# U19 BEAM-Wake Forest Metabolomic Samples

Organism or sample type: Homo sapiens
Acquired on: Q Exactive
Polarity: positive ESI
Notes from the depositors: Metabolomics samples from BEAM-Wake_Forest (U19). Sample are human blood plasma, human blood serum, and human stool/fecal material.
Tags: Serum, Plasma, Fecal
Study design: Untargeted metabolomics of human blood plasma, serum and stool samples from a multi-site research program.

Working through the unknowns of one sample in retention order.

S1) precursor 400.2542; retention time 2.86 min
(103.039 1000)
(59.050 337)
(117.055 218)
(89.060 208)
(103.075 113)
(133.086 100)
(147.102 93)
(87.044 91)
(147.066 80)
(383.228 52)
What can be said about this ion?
[M+NH4]+ of C17H34O9; a weak lead is CCOC(=O)COCCOCCOCCOCCOCCOCCOC or something close to it. Likely class: Carboxylic acids and derivatives.
Possible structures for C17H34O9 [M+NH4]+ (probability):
CCOCCOCCOCCOCCOCCOCCOCC(=O)OC, p=0.14
CCOC(=O)COCCOCCOCCOCCOCCOCCOC, p=0.12
not listed, p=0.74
Peak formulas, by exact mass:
59.050 C3H7O+
87.044 C4H7O2+
89.060 C4H9O2+
103.039 C4H7O3+
103.075 C5H11O2+
117.055 C5H9O3+
133.086 C6H13O3+
147.066 C6H11O4+
147.102 C7H15O3+
383.228 C17H35O9+ loss of NH3

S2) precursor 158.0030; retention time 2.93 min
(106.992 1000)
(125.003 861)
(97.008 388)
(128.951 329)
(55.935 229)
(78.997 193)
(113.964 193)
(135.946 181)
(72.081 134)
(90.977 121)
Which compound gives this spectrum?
No confident formula. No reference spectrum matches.

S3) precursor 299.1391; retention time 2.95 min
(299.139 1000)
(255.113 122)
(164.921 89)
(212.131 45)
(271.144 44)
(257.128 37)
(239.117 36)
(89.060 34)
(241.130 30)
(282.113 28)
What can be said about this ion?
C17H19N2O3+; most likely C17H18N2O3 as [M+H]+. No structure assigned.
Possible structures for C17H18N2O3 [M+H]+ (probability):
CC(C)c1nc2cc(-c3ccc(C=O)o3)ccc2n1CCO, p=0.10
not listed, p=0.90
Peak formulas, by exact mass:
212.131 C14H16N2+•
255.113 C15H15N2O2+ loss of C2H4O
257.128 C15H17N2O2+ loss of C2H2O
271.144 C16H19N2O2+ loss of CO
282.113 C17H16NO3+ loss of NH3
299.139 precursor

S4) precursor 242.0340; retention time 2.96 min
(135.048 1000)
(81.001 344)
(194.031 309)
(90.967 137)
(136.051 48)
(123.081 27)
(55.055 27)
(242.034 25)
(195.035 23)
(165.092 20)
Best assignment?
Likely methyl N-(4-methylsulfonylbutyl)carbamodithioate, CSC(=S)NCCCCS(C)(=O)=O (C7H15NO2S3, [M+H]+). Likely class: Sulfonyls.
Possible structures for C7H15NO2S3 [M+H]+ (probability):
methyl N-(4-methylsulfonylbutyl)carbamodithioate, CSC(=S)NCCCCS(C)(=O)=O, p=0.71
not listed, p=0.29
Peak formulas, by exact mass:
81.001 CH5O2S+
90.967 C2H3S2+
135.048 C5H11O2S+ (piece *CCCCS(C)(=O)=O)
194.031 C6H12NO2S2+ loss of CH4S
242.034 precursor

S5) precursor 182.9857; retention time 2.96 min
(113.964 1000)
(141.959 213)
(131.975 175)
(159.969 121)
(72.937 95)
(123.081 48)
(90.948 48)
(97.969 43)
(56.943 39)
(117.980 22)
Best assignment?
Likely inorganic or metal-containing ion.

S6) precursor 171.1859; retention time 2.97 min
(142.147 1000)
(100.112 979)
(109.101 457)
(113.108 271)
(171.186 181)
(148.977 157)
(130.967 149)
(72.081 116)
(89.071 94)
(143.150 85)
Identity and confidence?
C10H23N2+; most likely C10H22N2 as [M+H]+. No structure assigned.
Possible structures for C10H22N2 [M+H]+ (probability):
N,N,N',N'-tetraethylethene-1,2-diamine, CCN(C=CN(CC)CC)CC, p=0.17
not listed, p=0.83
Peak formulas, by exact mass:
72.081 C4H10N+ loss of C6H13N
100.112 C6H14N+ loss of C4H9N
113.108 C6H13N2+ loss of C4H10
171.186 precursor

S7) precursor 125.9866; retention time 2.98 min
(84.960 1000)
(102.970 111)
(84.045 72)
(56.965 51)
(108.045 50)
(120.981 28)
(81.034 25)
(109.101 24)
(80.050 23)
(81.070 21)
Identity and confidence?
Likely calcium adduct ion: CaC3H4NO2+.

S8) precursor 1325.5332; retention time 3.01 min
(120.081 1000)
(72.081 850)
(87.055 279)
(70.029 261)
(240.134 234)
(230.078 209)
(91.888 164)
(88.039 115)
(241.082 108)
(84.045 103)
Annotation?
By mass alone: 120.081 C8H10N+, 88.039 C3H6NO2+, 87.055 C3H7N2O+, 84.045 C4H6NO+, 72.081 C4H10N+, 70.029 C3H4NO+. Commonly read as 120.081 (phenylalanine immonium), though other structures fit. No confident formula. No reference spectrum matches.

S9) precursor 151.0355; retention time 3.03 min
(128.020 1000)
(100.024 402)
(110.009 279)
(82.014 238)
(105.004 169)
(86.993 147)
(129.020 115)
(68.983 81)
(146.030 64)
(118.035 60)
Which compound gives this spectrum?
Likely magnesium adduct ion: MgC5H7N2O2+.

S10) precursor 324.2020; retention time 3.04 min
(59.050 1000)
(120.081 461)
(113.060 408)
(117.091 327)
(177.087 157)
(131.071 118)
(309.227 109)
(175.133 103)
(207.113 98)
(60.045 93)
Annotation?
Ion formula probably C14H30NO7+.
Peak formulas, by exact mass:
59.050 C3H7O+
113.060 C6H9O2+
117.091 C6H13O2+
131.071 C6H11O3+
175.133 C9H19O3+

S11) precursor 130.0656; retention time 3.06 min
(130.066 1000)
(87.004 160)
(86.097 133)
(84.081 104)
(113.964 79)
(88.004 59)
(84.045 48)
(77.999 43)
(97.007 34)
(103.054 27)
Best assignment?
Ion formula probably C9H8N+. This spectrum alone may not be enough to confirm it.

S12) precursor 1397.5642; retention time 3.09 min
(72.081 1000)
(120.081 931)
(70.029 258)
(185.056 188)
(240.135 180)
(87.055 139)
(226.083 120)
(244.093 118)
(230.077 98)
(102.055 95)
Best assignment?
By mass alone: 120.081 C8H10N+, 102.055 C4H8NO2+, 87.055 C3H7N2O+, 72.081 C4H10N+, 70.029 C3H4NO+. Commonly read as 120.081 (phenylalanine immonium), though other structures fit. No confident formula. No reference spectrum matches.

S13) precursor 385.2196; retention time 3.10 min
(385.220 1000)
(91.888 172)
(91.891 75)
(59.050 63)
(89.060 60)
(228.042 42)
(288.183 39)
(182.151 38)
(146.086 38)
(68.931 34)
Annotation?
Ion formula probably C18H34NaO7+. Another ion of the same compound would help confirm this.

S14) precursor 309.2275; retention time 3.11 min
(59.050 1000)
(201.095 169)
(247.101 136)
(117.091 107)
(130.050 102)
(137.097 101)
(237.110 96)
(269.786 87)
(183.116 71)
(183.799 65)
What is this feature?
[M+H]+ of C15H32O6; probably PPG (5), CC(O)COC(C)COC(C)COC(C)COC(C)CO or a near isomer. Likely class: Organooxygen compounds.
Possible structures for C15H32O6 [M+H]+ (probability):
PPG (5), CC(O)COC(C)COC(C)COC(C)COC(C)CO, p=0.44
CC(O)COC(C)COCC(C)OCC(C)OCC(C)O, p=0.05
CC(O)COCC(C)OC(C)COCC(C)OC(C)CO, p=0.03
not listed, p=0.48
Peak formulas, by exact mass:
59.050 C3H7O+
117.091 C6H13O2+
137.097 C9H13O+

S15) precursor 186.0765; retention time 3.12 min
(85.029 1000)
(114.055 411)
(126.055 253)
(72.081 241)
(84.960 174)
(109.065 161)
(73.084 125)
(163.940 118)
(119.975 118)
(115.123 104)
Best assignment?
Ion formula probably C8H12NO4+. This spectrum alone may not be enough to confirm it.
Peak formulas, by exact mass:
72.081 C4H10N+
85.029 C4H5O2+
109.065 C7H9O+ loss of CH3NO3
114.055 C5H8NO2+ loss of C3H4O2
126.055 C6H8NO2+ loss of C2H4O2

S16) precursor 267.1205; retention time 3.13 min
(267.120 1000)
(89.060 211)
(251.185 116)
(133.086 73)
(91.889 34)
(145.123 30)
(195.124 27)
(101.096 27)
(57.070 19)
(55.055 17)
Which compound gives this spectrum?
C12H20NaO5+; most likely C12H20O5 as [M+Na]+. No structure assigned. A better scan would help confirm this.
Peak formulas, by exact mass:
55.055 C4H7+
57.070 C4H9+
89.060 C4H9O2+
101.096 C6H13O+
133.086 C6H13O3+
145.123 C8H17O2+
195.124 C8H19O5+ loss of C4HNa
267.120 precursor

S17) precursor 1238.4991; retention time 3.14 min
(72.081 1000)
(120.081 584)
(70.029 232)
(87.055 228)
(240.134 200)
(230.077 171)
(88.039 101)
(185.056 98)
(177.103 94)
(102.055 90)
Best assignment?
By mass alone: 120.081 C8H10N+, 102.055 C4H8NO2+, 88.039 C3H6NO2+, 87.055 C3H7N2O+, 72.081 C4H10N+, 70.029 C3H4NO+. Commonly read as 120.081 (phenylalanine immonium), though other structures fit. No confident formula. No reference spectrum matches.

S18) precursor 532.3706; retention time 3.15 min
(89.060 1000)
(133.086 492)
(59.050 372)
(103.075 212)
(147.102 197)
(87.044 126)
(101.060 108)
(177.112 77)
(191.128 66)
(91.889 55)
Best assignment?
C24H54NO11+; most likely C24H50O11 as [M+NH4]+. No structure assigned. Likely class: Organooxygen compounds.
Possible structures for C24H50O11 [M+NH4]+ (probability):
COCCOCCOCCOCCOCCOCCOCCOCCOCCOCCOC(C)C, p=0.17
not listed, p=0.83
Peak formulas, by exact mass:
59.050 C3H7O+
87.044 C4H7O2+
89.060 C4H9O2+
101.060 C5H9O2+
103.075 C5H11O2+
133.086 C6H13O3+
147.102 C7H15O3+
177.112 C8H17O4+
191.128 C9H19O4+

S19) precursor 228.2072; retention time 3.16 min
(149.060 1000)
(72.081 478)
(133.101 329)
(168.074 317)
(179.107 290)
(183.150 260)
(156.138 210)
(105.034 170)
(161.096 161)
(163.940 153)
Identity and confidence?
Ion formula probably C12H26N3O+. A better scan would help confirm this. Some main peaks are unassigned, so the spectrum may be mixed.

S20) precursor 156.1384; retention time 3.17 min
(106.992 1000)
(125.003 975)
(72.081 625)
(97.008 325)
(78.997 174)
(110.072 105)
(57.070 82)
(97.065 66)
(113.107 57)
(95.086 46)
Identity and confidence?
C9H18NO+; most likely C9H17NO as [M+H]+. No structure assigned. Some main peaks are unassigned, so the spectrum may be mixed.

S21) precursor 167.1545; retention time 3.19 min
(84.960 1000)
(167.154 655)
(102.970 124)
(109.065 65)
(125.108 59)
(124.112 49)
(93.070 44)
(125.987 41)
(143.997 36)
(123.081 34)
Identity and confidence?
Ion formula probably C10H19N2+. This spectrum alone may not be enough to confirm it. Some main peaks are unassigned, so the spectrum may be mixed.

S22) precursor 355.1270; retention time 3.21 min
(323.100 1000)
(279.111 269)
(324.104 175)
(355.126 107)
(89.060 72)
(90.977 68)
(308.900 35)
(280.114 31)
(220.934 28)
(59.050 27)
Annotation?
C17H20N2NaO5+; most likely C17H20N2O5 as [M+Na]+. No structure assigned.
Peak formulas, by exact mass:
279.111 C15H16N2NaO2+ loss of C2H4O3
323.100 C16H16N2NaO4+ loss of CH4O
355.126 precursor

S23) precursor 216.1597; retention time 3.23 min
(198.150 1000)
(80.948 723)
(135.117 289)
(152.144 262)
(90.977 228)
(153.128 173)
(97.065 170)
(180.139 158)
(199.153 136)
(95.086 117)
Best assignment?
C11H22NO3+; most likely C11H21NO3 as [M+H]+. No structure assigned.
Possible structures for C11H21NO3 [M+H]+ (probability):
11-amino-11-oxoundecanoic acid, NC(=O)CCCCCCCCCC(=O)O (in silico), p=0.17
not listed, p=0.83
Peak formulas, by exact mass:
95.086 C7H11+
97.065 C6H9O+
135.117 C10H15+ loss of CH7NO3
152.144 C10H18N+ loss of CH2O2 + H2O
153.128 C10H17O+ loss of CH5NO2
180.139 C11H18NO+ loss of 2 H2O
198.150 C11H20NO2+ loss of H2O

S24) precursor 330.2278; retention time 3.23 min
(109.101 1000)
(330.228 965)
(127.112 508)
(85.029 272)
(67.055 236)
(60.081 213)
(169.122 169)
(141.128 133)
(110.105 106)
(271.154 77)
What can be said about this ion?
C17H32NO5+; most likely C17H31NO5 as [M+H]+. No structure assigned.
Peak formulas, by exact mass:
60.081 C3H10N+
67.055 C5H7+
85.029 C4H5O2+
109.101 C8H13+
127.112 C8H15O+
141.128 C9H17O+
169.122 C10H17O2+
271.154 C14H23O5+ loss of C3H9N
330.228 precursor

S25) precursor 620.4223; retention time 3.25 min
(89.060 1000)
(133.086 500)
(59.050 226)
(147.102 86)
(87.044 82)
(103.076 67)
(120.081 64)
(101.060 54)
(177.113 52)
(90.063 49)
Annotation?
C28H62NO13+; most likely C28H58O13 as [M+NH4]+. No structure assigned. Likely class: Organooxygen compounds.
Possible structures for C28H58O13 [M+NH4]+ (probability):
COCCOCCOCCOCCOCCOCCOCCOCCOCCOCCOCCOCCOC(C)C, p=0.10
not listed, p=0.90
Peak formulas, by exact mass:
59.050 C3H7O+
87.044 C4H7O2+
89.060 C4H9O2+
101.060 C5H9O2+
103.076 C5H11O2+
133.086 C6H13O3+
147.102 C7H15O3+
177.113 C8H17O4+

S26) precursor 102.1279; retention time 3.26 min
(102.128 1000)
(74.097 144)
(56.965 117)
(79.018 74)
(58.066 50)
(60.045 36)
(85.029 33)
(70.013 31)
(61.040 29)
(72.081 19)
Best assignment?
C6H16N+; most likely C6H15N as [M+H]+. No structure assigned.

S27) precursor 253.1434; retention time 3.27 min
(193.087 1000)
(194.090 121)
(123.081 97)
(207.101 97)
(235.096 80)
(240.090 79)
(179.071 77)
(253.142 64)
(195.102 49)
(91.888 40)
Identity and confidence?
C14H21O4+; most likely C14H20O4 as [M+H]+. No structure assigned.
Peak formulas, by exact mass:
123.081 C8H11O+
179.071 C10H11O3+ loss of C4H10O
193.087 C11H13O3+ loss of C3H8O
195.102 C11H15O3+ loss of C3H6O
207.101 C12H15O3+ loss of C2H6O
253.142 precursor

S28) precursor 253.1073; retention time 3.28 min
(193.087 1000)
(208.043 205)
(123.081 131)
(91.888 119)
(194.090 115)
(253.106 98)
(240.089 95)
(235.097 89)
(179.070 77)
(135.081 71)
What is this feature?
C13H17O5+; most likely C13H16O5 as [M+H]+. No structure assigned.
Peak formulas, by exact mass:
123.081 C8H11O+
135.081 C9H11O+
179.070 C10H11O3+ loss of C3H6O2
193.087 C11H13O3+ loss of C2H4O2
235.097 C13H15O4+ loss of H2O
253.106 precursor

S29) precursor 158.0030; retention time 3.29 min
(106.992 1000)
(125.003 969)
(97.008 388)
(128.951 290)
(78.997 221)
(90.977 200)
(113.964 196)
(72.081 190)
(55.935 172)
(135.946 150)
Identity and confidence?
Likely inorganic or metal-containing ion. A better scan would help confirm this.

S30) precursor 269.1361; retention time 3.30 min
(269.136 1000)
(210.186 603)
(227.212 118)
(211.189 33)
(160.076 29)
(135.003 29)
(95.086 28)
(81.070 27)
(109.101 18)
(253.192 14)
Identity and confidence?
Ion formula probably C12H22NaO5+.
